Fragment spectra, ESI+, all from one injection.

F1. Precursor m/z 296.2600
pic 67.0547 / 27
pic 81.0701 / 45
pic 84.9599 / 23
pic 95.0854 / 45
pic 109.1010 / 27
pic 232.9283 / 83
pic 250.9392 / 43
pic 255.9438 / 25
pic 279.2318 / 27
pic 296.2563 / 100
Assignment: Small ions: 109.1010 C8H13+, 95.0854 C7H11+, 81.0701 C6H9+, 67.0547 C5H7+. It comes off at 300 s.

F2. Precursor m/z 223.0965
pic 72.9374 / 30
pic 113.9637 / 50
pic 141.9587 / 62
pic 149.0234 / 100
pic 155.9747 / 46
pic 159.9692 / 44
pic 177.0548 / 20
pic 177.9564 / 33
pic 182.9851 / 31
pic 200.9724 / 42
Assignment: Likely Diethyl phthalate, CCOC(=O)c1ccccc1C(=O)OCC (C12H14O4, [M+H]+). Much of the strong signal is not assigned to this ion. It comes off at 301 s.

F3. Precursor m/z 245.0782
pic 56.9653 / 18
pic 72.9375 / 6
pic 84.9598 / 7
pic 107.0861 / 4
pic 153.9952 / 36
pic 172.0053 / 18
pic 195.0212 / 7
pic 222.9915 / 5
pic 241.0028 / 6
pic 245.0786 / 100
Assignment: Tentative composition C12H14NaO4+. A better scan would help confirm this. It comes off at 301 s.

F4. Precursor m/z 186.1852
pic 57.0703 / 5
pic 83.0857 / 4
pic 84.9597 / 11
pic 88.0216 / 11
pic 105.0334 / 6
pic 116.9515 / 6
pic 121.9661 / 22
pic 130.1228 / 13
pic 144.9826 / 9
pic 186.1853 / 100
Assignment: Tentative composition C11H24NO+. It comes off at 302 s.

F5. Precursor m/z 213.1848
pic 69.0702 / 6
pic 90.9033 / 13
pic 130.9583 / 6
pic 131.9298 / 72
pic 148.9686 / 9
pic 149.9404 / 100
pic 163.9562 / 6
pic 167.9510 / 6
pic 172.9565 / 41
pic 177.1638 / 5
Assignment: Likely inorganic or metal-containing ion. It comes off at 302 s.

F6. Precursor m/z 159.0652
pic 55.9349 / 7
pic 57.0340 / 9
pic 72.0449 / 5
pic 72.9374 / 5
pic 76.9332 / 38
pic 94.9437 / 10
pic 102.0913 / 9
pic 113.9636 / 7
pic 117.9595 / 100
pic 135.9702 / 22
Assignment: Tentative composition C7H11O4+. A better scan would help confirm this. Much of the strong signal is not assigned to this ion. It comes off at 302 s.

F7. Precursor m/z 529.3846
pic 58.0656 / 100 C3H8N+
pic 81.0700 / 15 C6H9+
pic 83.0858 / 26 C6H11+
pic 84.0808 / 5 C5H10N+
pic 123.1165 / 30 C9H15+
pic 140.1434 / 76 C9H18N+
pic 342.2640 / 24 C19H36NO4+
pic 482.3824 / 21
pic 529.3841 / 60 C28H53N2O7+ precursor
Assignment: C28H53N2O7+; most likely C28H52N2O7 as [M+H]+. No structure assigned. It comes off at 303 s.

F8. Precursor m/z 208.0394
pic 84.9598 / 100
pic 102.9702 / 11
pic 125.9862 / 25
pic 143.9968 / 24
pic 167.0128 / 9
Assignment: Probably not a sample metabolite as such: calcium adduct ion, CaC7H10N3O2+. It comes off at 304 s.

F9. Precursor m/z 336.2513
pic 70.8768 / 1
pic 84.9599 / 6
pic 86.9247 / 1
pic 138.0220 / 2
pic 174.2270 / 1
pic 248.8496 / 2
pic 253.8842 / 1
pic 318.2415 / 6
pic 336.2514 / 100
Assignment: Tentative composition C18H35NNaO3+. A better scan would help confirm this. It comes off at 304 s.

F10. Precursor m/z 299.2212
pic 81.0702 / 40 C6H9+
pic 93.0700 / 52 C7H9+
pic 95.0856 / 45 C7H11+
pic 107.0857 / 42 C8H11+
pic 109.1014 / 35 C8H13+
pic 121.1012 / 55 C9H13+
pic 135.1168 / 41 C10H15+
pic 217.1953 / 34 C16H25+
pic 263.2000 / 100 C17H27O2+
pic 299.2210 / 65 C17H31O4+ precursor
Assignment: Composition C17H31O4+; not identified further. It comes off at 305 s.

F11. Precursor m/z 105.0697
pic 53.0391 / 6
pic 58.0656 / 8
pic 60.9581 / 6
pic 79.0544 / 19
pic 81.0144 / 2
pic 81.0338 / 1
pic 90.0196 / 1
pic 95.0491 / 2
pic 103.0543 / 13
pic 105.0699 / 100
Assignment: Composition C8H9+; not identified further. It comes off at 305 s.

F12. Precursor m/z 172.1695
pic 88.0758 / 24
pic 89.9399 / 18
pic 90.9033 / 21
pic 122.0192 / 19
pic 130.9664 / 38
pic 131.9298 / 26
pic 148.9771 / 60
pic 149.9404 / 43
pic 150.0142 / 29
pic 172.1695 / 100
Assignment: C10H22NO+; most likely C10H21NO as [M+H]+. No structure assigned. Much of the strong signal is not assigned to this ion. It comes off at 306 s.

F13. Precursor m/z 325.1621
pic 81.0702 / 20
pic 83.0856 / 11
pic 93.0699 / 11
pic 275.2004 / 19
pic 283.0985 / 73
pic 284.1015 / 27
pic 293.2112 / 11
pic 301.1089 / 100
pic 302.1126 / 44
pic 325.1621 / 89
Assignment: Tentative composition C15H26NaO6+. This spectrum alone may not be enough to confirm it. Much of the strong signal is not assigned to this ion. It comes off at 306 s.

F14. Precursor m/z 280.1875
pic 67.0546 / 34 C5H7+
pic 69.0703 / 19 C5H9+
pic 71.0858 / 23 C5H11+
pic 81.0700 / 50 C6H9+
pic 95.0856 / 50 C7H11+
pic 99.0807 / 22 C6H11O+
pic 109.1011 / 26 C8H13+
pic 121.1015 / 18 C9H13+
pic 123.1166 / 18 C9H15+
pic 280.1881 / 100 C14H27NNaO3+ precursor
Assignment: C14H27NNaO3+; most likely C14H27NO3 as [M+Na]+. No structure assigned. This ion alone may not settle the call. It comes off at 308 s.

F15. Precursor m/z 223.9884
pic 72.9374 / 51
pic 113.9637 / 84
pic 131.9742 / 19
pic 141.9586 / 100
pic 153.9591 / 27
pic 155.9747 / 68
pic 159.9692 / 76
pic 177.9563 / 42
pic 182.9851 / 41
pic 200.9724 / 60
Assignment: Likely inorganic or metal-containing ion. It comes off at 309 s.

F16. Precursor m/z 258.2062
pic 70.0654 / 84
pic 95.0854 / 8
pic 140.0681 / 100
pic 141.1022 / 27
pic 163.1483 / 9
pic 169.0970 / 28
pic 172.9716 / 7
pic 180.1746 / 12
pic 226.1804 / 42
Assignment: Composition C14H28NO3+; not identified further. Much of the strong signal is not assigned to this ion. It comes off at 309 s.

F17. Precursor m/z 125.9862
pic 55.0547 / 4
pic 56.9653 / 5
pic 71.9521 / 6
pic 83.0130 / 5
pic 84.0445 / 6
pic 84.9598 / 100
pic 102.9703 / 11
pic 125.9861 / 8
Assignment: Probably not a sample metabolite as such: calcium adduct ion, CaC3H4NO2+. It comes off at 309 s.

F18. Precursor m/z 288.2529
pic 57.0704 / 4 C4H9+
pic 73.0287 / 5 C3H5O2+
pic 102.0550 / 25 C4H8NO2+
pic 116.0706 / 71 C5H10NO2+
pic 288.2531 / 100 C16H34NO3+ precursor
Assignment: Tentatively 2-(dodecylamino)-3-hydroxybutanoic acid, CCCCCCCCCCCCNC(C(=O)O)C(C)O or a related isomer (C16H33NO3, [M+H]+). It comes off at 310 s.
Chance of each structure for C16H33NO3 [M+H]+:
68% 2-(dodecylamino)-3-hydroxybutanoic acid, CCCCCCCCCCCCNC(C(=O)O)C(C)O
3% 4-[dodecyl(hydroxy)amino]butanoic acid, CCCCCCCCCCCCN(O)CCCC(=O)O
3% CCCCCCCCCCCCCNC(CO)C(=O)O
26% not listed

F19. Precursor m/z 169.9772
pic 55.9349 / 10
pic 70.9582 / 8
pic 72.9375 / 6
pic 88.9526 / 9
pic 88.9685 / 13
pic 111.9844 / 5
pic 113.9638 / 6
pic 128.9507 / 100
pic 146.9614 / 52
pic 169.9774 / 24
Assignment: Likely inorganic or metal-containing ion. It comes off at 310 s.

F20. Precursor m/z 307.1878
pic 57.0704 / 2 C4H9+
pic 59.0496 / 12 C3H7O+
pic 84.0445 / 2
pic 95.0492 / 3 C6H7O+
pic 95.0854 / 2 C7H11+
pic 130.0496 / 2
pic 265.1766 / 2 C14H26NaO3+
pic 274.2165 / 2
pic 288.1969 / 2
pic 307.1878 / 100 C16H28NaO4+ precursor
Assignment: Tentative composition C16H28NaO4+. A better scan would help confirm this. It comes off at 311 s.
Chance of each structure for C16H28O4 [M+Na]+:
10% 4-dodec-1-enoxy-4-oxobutanoic acid, CCCCCCCCCCC=COC(=O)CCC(=O)O
3% 1,4-dioxacyclooctadecane-5,18-dione, O=C1CCCCCCCCCCCCC(=O)OCCO1
87% not listed

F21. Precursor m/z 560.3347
pic 60.0812 / 6 C3H10N+
pic 86.0965 / 21 C5H12N+
pic 104.1070 / 88 C5H14NO+
pic 124.9998 / 8 C2H6O4P+
pic 184.0734 / 100 C5H15NO4P+
pic 542.3246 / 10 C28H49NO7P+
Assignment: C28H51NO8P+; most likely C28H50NO8P as [M+H]+. No structure assigned. Class: Glycerophospholipids. It comes off at 312 s.

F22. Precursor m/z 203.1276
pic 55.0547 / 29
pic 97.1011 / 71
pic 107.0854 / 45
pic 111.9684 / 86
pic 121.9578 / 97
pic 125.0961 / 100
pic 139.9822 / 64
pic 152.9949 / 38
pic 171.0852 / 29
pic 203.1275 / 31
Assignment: C10H19O4+; most likely C10H18O4 as [M+H]+. No structure assigned. It comes off at 312 s.

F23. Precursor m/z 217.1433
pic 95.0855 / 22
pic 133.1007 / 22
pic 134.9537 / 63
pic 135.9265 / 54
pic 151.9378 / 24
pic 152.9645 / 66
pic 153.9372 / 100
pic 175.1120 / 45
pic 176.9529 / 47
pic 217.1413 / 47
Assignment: Tentative composition C11H21O4+. A better scan would help confirm this. Much of the strong signal is not assigned to this ion. It comes off at 313 s.

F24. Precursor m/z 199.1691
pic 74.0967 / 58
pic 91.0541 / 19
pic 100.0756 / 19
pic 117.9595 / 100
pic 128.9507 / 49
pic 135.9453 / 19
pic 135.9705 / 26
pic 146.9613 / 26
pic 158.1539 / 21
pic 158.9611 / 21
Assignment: C12H23O2+; most likely C12H22O2 as [M+H]+. No structure assigned. Much of the strong signal is not assigned to this ion. It comes off at 313 s.

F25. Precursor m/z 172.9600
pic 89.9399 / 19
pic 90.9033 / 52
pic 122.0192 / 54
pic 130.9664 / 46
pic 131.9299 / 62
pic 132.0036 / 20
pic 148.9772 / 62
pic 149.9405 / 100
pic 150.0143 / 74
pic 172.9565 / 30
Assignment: Likely inorganic or metal-containing ion. It comes off at 314 s.

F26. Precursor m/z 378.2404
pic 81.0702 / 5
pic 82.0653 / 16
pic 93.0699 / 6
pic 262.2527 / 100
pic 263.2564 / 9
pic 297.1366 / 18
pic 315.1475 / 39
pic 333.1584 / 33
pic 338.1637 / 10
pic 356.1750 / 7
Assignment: Tentative composition C18H37NO5P+. It comes off at 314 s.

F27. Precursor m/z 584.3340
pic 60.0812 / 4 C3H10N+
pic 86.0963 / 26 C5H12N+
pic 89.0596 / 6
pic 91.9095 / 6
pic 104.1071 / 80 C5H14NO+
pic 106.0129 / 4 C2H4NO4+
pic 133.0860 / 6
pic 184.0735 / 100 C5H15NO4P+
pic 298.7213 / 5
pic 317.7701 / 5
Assignment: A weak lead: LPC 22:6;O, C30H50NO8P, [M+H]+. It comes off at 315 s.

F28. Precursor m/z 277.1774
pic 79.0544 / 7 C6H7+
pic 81.0701 / 9 C6H9+
pic 93.0701 / 14 C7H9+
pic 95.0490 / 7 C6H7O+
pic 95.0857 / 9 C7H11+
pic 107.0856 / 11 C8H11+
pic 121.1012 / 14 C9H13+
pic 135.1167 / 11 C10H15+
pic 246.1495 / 7
pic 277.1772 / 100 C15H26NaO3+ precursor
Assignment: Tentative composition C15H26NaO3+. It comes off at 317 s.

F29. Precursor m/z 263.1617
pic 67.0546 / 4 C5H7+
pic 81.0702 / 11 C6H9+
pic 93.0700 / 5 C7H9+
pic 95.0855 / 11 C7H11+
pic 109.1014 / 7 C8H13+
pic 121.1012 / 6 C9H13+
pic 135.1171 / 4 C10H15+
pic 161.1324 / 4 C12H17+
pic 245.2245 / 6
pic 263.1618 / 100 C14H24NaO3+ precursor
Assignment: Tentative composition C14H24NaO3+. It comes off at 318 s.

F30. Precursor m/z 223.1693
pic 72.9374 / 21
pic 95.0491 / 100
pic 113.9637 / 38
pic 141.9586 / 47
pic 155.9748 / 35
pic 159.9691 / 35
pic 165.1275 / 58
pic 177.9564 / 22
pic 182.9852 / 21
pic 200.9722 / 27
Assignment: C14H23O2+; most likely C14H22O2 as [M+H]+. No structure assigned. Much of the strong signal is not assigned to this ion. It comes off at 318 s.

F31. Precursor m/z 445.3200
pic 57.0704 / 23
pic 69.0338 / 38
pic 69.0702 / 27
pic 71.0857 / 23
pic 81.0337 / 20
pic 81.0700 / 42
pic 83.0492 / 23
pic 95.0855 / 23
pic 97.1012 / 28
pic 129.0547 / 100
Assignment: Tentative formulas, best first: C22H45N4O3S+ (100% of fragment height). Small ions: 129.0547 C6H9O3+, 97.1012 C7H13+, 95.0855 C7H11+, 83.0492 C5H7O+, 81.0700 C6H9+, 81.0337 C5H5O+, 71.0857 C5H11+, 69.0702 C5H9+, 69.0338 C4H5O+, 57.0704 C4H9+. It comes off at 318 s.

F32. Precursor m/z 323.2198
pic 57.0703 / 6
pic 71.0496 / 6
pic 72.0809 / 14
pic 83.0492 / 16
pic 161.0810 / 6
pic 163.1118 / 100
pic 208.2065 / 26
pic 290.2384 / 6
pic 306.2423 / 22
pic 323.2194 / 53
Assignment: Small ions: 161.0810 C7H13O4+, 83.0492 C5H7O+, 72.0809 C4H10N+, 71.0496 C4H7O+, 57.0703 C4H9+. It comes off at 319 s.

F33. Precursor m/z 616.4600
pic 59.0496 / 100 C3H7O+
pic 117.0909 / 39 C6H13O2+
pic 175.1335 / 12 C9H19O3+
pic 233.1747 / 4 C12H25O4+
Assignment: Likely PPG (10), CC(O)COC(C)COC(C)COC(C)COC(C)COC(C)COC(C)COC(C)COC(C)COC(C)CO (C30H62O11, [M+NH4]+). Class: Organooxygen compounds. It comes off at 319 s.
Chance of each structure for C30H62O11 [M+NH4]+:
81% PPG (10), CC(O)COC(C)COC(C)COC(C)COC(C)COC(C)COC(C)COC(C)COC(C)COC(C)CO
6% CC(O)COC(C)COC(C)COC(C)COC(C)COCC(C)OCC(C)OCC(C)OCC(C)OCC(C)O
13% not listed

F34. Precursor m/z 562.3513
pic 86.0964 / 18 C5H12N+
pic 104.1070 / 96 C5H14NO+
pic 124.9999 / 5 C2H6O4P+
pic 184.0734 / 100 C5H15NO4P+
pic 544.3407 / 4 C28H51NO7P+
Assignment: Likely the lipid PC 20:2 (C28H52NO8P, [M+H]+). It comes off at 321 s.

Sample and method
Species: Mus musculus
Mass spectrometer: Q Exactive
Preparation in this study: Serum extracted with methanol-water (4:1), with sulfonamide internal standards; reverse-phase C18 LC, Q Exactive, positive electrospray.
Run details: health: healthy; strain: C57BL/6N; method: C18 reverse phase, positive mode, Q Exactive; material: serum; extract: methanol-water (4:1); treatment: control (no sleep deprivation)
Title: ONR Primary - plasma
